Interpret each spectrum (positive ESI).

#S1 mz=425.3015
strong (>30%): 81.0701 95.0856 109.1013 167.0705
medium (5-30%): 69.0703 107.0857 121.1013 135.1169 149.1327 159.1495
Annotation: Ranked ion formulas (unconfirmed): C23H41N2O5+ (score 0.56, explains 100%). If right, neutral C23H40N2O5, [M+H]+. Assuming C23H41N2O5+: main product ions: 167.0705 C9H11O3+, 159.1495 C8H19N2O+, 149.1327 C11H17+, 135.1169 C10H15+, 109.1013 C8H13+, 107.0857 C8H11+, 95.0856 C7H11+, 81.0701 C6H9+, 69.0703 C5H9+. Eluted at 5.9 min.

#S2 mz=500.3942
strong (>30%): 81.0701 [C6H9+] 209.1174 [C12H17O3+] 465.3578 [C28H49O5+]
medium (5-30%): 101.0599 [C5H9O2+] 109.1013 [C8H13+] 121.1015 149.0963 [C10H13O+] 163.1120 [C11H15O+] 167.1069 [C10H15O2+] 191.1068 [C12H15O2+]
Annotation: Likely formula C28H50O6 ([M+NH4]+, ion C28H54NO6+). This scan alone may not settle the call. Eluted at 5.9 min.

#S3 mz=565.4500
strong (>30%): 67.0546 [C5H7+] 81.0701 [C6H9+] 93.0701 [C7H9+] 95.0856 [C7H11+] 109.1013 [C8H13+] 121.1013 133.1014 145.1015 [C11H13+] 282.2790 310.3102
Annotation: Tentative composition C34H61O6+. Eluted at 5.9 min.

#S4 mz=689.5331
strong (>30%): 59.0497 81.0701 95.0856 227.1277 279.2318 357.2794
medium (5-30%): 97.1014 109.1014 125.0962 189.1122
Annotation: Ranked ion formulas (unconfirmed): C42H73O7+ (score 0.54, explains 100%). If right, neutral C42H72O7, [M+H]+. Assuming C42H73O7+: fragment formulas: 357.2794 C24H37O2+, 279.2318 C18H31O2+, 227.1277 C12H19O4+, 189.1122 C9H17O4+, 125.0962 C8H13O+, 109.1014 C8H13+, 97.1014 C7H13+, 95.0856 C7H11+, 81.0701 C6H9+, 59.0497 C3H7O+. Eluted at 5.9 min.

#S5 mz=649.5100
strong (>30%): 59.0497 [C3H7O+] 67.0547 [C5H7+] 81.0701 [C6H9+] 87.0443 [C4H7O2+] 93.0700 [C7H9+] 95.0856 [C7H11+] 109.1013 [C8H13+] 121.1012
medium (5-30%): 57.0340 [C3H5O+] 107.0855 [C8H11+]
Annotation: Tentative composition C38H69N2O6+. This scan alone may not settle the call. Eluted at 5.9 min.
Structure candidates for C38H65NO6 [M+NH4]+, most likely first: 0.20 CCCCCCCCCCCC(=O)OC1CCC2(C)C(CCC3C2CC(O)C2(C)C(C(C)CCC(=O)NCC(=O)O)CCC32)C1; 0.80 none of these

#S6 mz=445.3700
strong (>30%): 165.0912 [C10H13O2+]
medium (5-30%): 57.0704 [C4H9+] 69.0703 [C5H9+] 83.0857 [C6H11+] 97.1013 [C7H13+] 149.0963 [C10H13O+] 191.1067 [C12H15O2+] 205.1225 [C13H17O2+] 427.3575 [C29H47O2+] 428.3648 [C29H48O2+•]
Annotation: Likely formula C29H48O3 ([M+H]+, ion C29H49O3+). Eluted at 5.9 min.
Structure candidates for C29H48O3 [M+H]+, most likely first: 0.17 Cc1c(C)c2c(c(C)c1O)CC(=O)C(C)(CCCC(C)CCCC(C)CCCC(C)C)O2; 0.06 Cc1c(C)c2c(c(C)c1O)CCC(C)(CCCC(C)CCCC(C)CCCC1(C)CO1)O2 (in silico); 0.77 none of these

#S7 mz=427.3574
strong (>30%): 165.0913 [C10H13O2+]
medium (5-30%): 69.0703 [C5H9+] 81.0702 [C6H9+] 83.0858 [C6H11+] 95.0857 [C7H11+] 97.1013 [C7H13+] 149.0964 [C10H13O+] 191.1068 [C12H15O2+] 205.1227 [C13H17O2+] 427.3583 [precursor]
Annotation: [M+H]+ of C29H46O2; a weak lead is CC(C)=CCCC(C)=CCCC(C)CCCC1(C)CCc2c(C)c(O)c(C)c(C)c2O1 or something close to it. Likely class: Prenol lipids. Eluted at 5.9 min.
Structure candidates for C29H46O2 [M+H]+, most likely first: 0.48 CC(C)=CCCC(C)=CCCC(C)CCCC1(C)CCc2c(C)c(O)c(C)c(C)c2O1; 0.52 none of these

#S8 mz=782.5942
strong (>30%): 309.2574 [C23H33+] 337.2525 [C24H33O+] 355.2638 [C24H35O2+] 357.2794 [C24H37O2+] 373.2744 [C24H37O3+]
medium (5-30%): 59.0496 [C3H7O+] 81.0702 [C6H9+] 95.0857 [C7H11+] 215.1800 [C16H23+] 391.2847 [C24H39O4+]
Annotation: Likely formula C48H76O7 ([M+NH4]+, ion C48H80NO7+). Eluted at 5.9 min.
Structure candidates for C48H76O7 [M+NH4]+, most likely first: 0.35 CC(CCC(=O)OC1CCC2(C)C(CCC3C2CC(O)C2(C)C(C(C)CCC(=O)O)CCC32)C1)C1CCC2C3CCC4CC(O)CCC4(C)C3CC(=O)C12C; 0.06 CC(CCC(=O)OC1CCC2(C)C(C1)CC(O)C1C2CCC2(C)C(C(C)CCC(=O)O)CCC12)C1CCC2C3C(=O)CC4CC(O)CCC4(C)C3CCC12C; 0.59 none of these

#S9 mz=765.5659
strong (>30%): 309.2574 [C23H33+] 355.2638 [C24H35O2+] 357.2794 [C24H37O2+] 373.2746 [C24H37O3+]
medium (5-30%): 57.0340 [C3H5O+] 59.0497 [C3H7O+] 81.0701 [C6H9+] 95.0856 [C7H11+] 337.2530 [C24H33O+] 391.2847 [C24H39O4+]
Annotation: Tentative composition C48H77O7+. Eluted at 5.9 min.
Structure candidates for C48H76O7 [M+H]+, most likely first: 0.29 CC(CCC(=O)OC1CCC2(C)C(CCC3C2CC(O)C2(C)C(C(C)CCC(=O)O)CCC32)C1)C1CCC2C3CCC4CC(O)CCC4(C)C3CC(=O)C12C; 0.04 CC(CCC(=O)O)C1CCC2C3C(O)CC4CC(OC(=O)CCC(C)C5CCC6C7CCC8CC(O)CCC8(C)C7CC(=O)C56C)CCC4(C)C3CCC12C (in silico); 0.67 none of these

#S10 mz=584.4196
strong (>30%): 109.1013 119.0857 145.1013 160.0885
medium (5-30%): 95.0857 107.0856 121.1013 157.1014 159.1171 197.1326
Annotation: By mass alone: 159.1171 C12H15+, 157.1014 C12H13+, 145.1013 C11H13+, 119.0857 C9H11+, 109.1013 C8H13+, 107.0856 C8H11+, 95.0857 C7H11+. Eluted at 5.9 min.

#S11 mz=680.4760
strong (>30%): 383.1416 [C22H24O4P+] 439.2037 [C26H32O4P+] 495.2664 [C30H40O4P+] 551.3293 [C34H48O4P+] 607.3917 [C38H56O4P+]
medium (5-30%): 57.0704 [C4H9+ (piece *C(C)(C)C)] 95.0856 [C7H11+] 327.0780 [C18H16O4P+] 496.2704 663.4547 [C42H64O4P+]
Annotation: Likely Tris(2,4-di-tert-butylphenyl)phosphate, CC(C)(C)c1ccc(OP(=O)(Oc2ccc(C(C)(C)C)cc2C(C)(C)C)Oc2ccc(C(C)(C)C)cc2C(C)(C)C)c(C(C)(C)C)c1 (C42H63O4P, [M+NH4]+). Eluted at 6.0 min.
Structure candidates for C42H63O4P [M+NH4]+, most likely first: 0.84 Tris(2,4-di-tert-butylphenyl)phosphate, CC(C)(C)c1ccc(OP(=O)(Oc2ccc(C(C)(C)C)cc2C(C)(C)C)Oc2ccc(C(C)(C)C)cc2C(C)(C)C)c(C(C)(C)C)c1; 0.16 none of these

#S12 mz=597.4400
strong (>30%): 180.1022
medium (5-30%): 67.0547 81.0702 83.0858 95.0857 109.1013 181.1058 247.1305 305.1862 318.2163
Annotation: By mass alone: 109.1013 C8H13+, 95.0857 C7H11+, 83.0858 C6H11+, 81.0702 C6H9+, 67.0547 C5H7+. Eluted at 6.0 min.

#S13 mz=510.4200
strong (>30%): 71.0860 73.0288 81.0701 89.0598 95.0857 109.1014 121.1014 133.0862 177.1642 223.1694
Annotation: By mass alone: 109.1014 C8H13+, 95.0857 C7H11+, 89.0598 C4H9O2+, 81.0701 C6H9+, 73.0288 C3H5O2+, 71.0860 C5H11+. Eluted at 6.0 min.

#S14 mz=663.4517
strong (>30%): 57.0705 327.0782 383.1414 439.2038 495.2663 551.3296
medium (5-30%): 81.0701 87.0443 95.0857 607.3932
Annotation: By mass alone: 95.0857 C7H11+, 87.0443 C4H7O2+, 81.0701 C6H9+, 57.0705 C4H9+. Eluted at 6.0 min.

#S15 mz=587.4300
strong (>30%): 299.1387 300.1420 301.1450 587.4291 [precursor]
medium (5-30%): 81.0702 [C6H9+] 95.0857 [C7H11+] 107.0857 [C8H11+] 109.1014 [C8H13+] 119.0857 [C9H11+] 121.1014
Annotation: Tentative composition C34H60NaO6+. Another ion of the same compound would help confirm this. Eluted at 6.0 min.

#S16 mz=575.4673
strong (>30%): 67.0546 [C5H7+] 69.0703 [C5H9+] 81.0701 [C6H9+] 83.0857 [C6H11+] 93.0700 [C7H9+] 95.0856 [C7H11+] 97.1013 [C7H13+] 107.0857 [C8H11+] 109.1013 [C8H13+] 557.4569 [C36H61O4+]
Annotation: Tentative composition C36H63O5+. Likely class: Glycerolipids. Eluted at 6.0 min.

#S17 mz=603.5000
strong (>30%): 67.0547 [C5H7+] 69.0703 [C5H9+] 81.0702 [C6H9+] 95.0857 [C7H11+] 109.1014 [C8H13+] 121.1013 123.1170 [C9H15+] 139.1119 [C9H15O+]
medium (5-30%): 93.0701 [C7H9+] 107.0857 [C8H11+]
Annotation: Tentative composition C38H67O5+. This scan alone may not settle the call. Eluted at 6.0 min.

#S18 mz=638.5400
strong (>30%): 67.0547 [C5H7+] 81.0701 [C6H9+] 95.0856 [C7H11+] 109.1013 [C8H13+] 121.1014 123.1168 [C9H15+] 279.2318 [C18H31O2+] 307.2628 [C20H35O2+]
medium (5-30%): 69.0703 [C5H9+] 137.1325 [C10H17+]
Annotation: Likely formula C38H68O6 ([M+NH4]+, ion C38H72NO6+). Eluted at 6.0 min.

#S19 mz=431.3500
strong (>30%): 95.0856 [C7H11+] 119.0854 [C9H11+] 151.0756 [C9H11O2+] 164.0836 [C10H12O2+•] 191.1068 [C12H15O2+] 395.3321 [C28H43O+] 413.3405 [C28H45O2+] 431.3518 [precursor]
medium (5-30%): 109.1013 [C8H13+] 167.0706 [C9H11O3+]
Annotation: Tentative composition C28H47O3+. Eluted at 6.1 min.

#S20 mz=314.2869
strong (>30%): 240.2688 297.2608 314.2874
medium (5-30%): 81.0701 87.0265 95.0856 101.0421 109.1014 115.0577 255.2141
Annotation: Mass differences fit NH3 to 297.2608, C3H9N to 255.2141. Ranked ion formulas (unconfirmed): C19H40NS+ (score 0.51, explains 93%). If right, neutral C19H39NS, [M+H]+. Assuming C19H40NS+: assigned ions: 297.2608 C19H37S+, 255.2141 C16H31S+, 240.2688 C16H34N+, 115.0577 C6H11S+, 109.1014 C8H13+, 101.0421 C5H9S+, 95.0856 C7H11+, 87.0265 C4H7S+, 81.0701 C6H9+. Eluted at 6.1 min.

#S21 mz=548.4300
strong (>30%): 386.3787 [C27H48N+] 548.4289 [precursor]
medium (5-30%): 69.0703 [C5H9+] 81.0701 [C6H9+] 87.0442 [C4H7O2+] 95.0856 [C7H11+] 109.1013 [C8H13+] 121.1012 144.0659 [C6H10NO3+] 162.0763 [C6H12NO4+]
Annotation: Tentative composition C33H58NO5+. Eluted at 6.1 min.

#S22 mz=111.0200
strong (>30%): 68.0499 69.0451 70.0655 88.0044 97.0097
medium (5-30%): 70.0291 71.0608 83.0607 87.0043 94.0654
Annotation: Not annotated. Eluted at 6.1 min.

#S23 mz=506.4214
strong (>30%): 127.0756 [C7H11O2+] 139.0756 [C8H11O2+] 445.3687 [C29H49O3+] 463.3787 [C29H51O4+]
medium (5-30%): 57.0704 [C4H9+] 71.0860 [C5H11+] 85.1014 [C6H13+] 89.0599 347.3311 [C24H43O+] 417.3741 [C28H49O2+]
Annotation: Tentative composition C31H56NO4+. Eluted at 6.1 min.

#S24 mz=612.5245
strong (>30%): 57.0341 [C3H5O+] 59.0497 [C3H7O+] 67.0547 [C5H7+] 69.0703 [C5H9+] 81.0702 [C6H9+] 95.0857 [C7H11+] 97.1014 [C7H13+] 109.1014 [C8H13+] 279.2316 [C18H31O2+] 405.3734 [C27H49O2+]
Annotation: Probably FA 36:3;O4, C36H66O6, as [M+NH4]+. Eluted at 6.1 min.

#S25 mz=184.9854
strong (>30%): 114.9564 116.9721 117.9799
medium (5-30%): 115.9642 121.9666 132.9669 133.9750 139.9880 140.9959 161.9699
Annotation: Likely inorganic or metal-containing ion. Eluted at 6.1 min.

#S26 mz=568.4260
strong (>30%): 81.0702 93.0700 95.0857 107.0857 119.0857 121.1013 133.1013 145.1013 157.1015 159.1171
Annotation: By mass alone: 159.1171 C12H15+, 157.1015 C12H13+, 145.1013 C11H13+, 119.0857 C9H11+, 107.0857 C8H11+, 95.0857 C7H11+, 93.0700 C7H9+, 81.0702 C6H9+. Eluted at 6.2 min.

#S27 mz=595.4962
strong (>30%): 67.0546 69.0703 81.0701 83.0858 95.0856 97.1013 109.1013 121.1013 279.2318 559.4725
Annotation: Ranked ion formulas (unconfirmed): C36H67O6+ (score 0.69, explains 96%). If right, neutral C36H66O6, [M+H]+. Assuming C36H67O6+: peaks explained: 559.4725 C36H63O4+, 279.2318 C18H31O2+, 109.1013 C8H13+, 97.1013 C7H13+, 95.0856 C7H11+, 83.0858 C6H11+, 81.0701 C6H9+, 69.0703 C5H9+, 67.0546 C5H7+. Eluted at 6.2 min.

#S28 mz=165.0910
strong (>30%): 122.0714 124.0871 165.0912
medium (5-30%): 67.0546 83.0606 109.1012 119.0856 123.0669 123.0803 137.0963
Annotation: Composition C10H13O2+; not identified further. This scan alone may not settle the call. Eluted at 6.2 min.

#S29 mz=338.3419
strong (>30%): 57.0704 [C4H9+] 69.0703 [C5H9+] 71.0859 [C5H11+] 81.0702 [C6H9+] 83.0858 [C6H11+] 95.0856 [C7H11+] 97.1013 [C7H13+] 303.3042 [C22H39+] 321.3153 [C22H41O+] 338.3429 [precursor]
Annotation: Likely formula C22H43NO ([M+H]+, ion C22H44NO+). Eluted at 6.2 min.

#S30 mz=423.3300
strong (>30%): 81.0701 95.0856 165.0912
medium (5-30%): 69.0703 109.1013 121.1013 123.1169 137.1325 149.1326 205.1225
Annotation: By mass alone: 149.1326 C11H17+, 137.1325 C10H17+, 123.1169 C9H15+, 109.1013 C8H13+, 95.0856 C7H11+, 81.0701 C6H9+, 69.0703 C5H9+. Ranked ion formulas (unconfirmed): C22H47O7+ (score 0.43, explains 100%). Eluted at 6.2 min.

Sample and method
Acquired on: Q Exactive
Run type: blank
Method: C18 positive ESI, Q Exactive
Study: Amerindians UrbanizationGradient
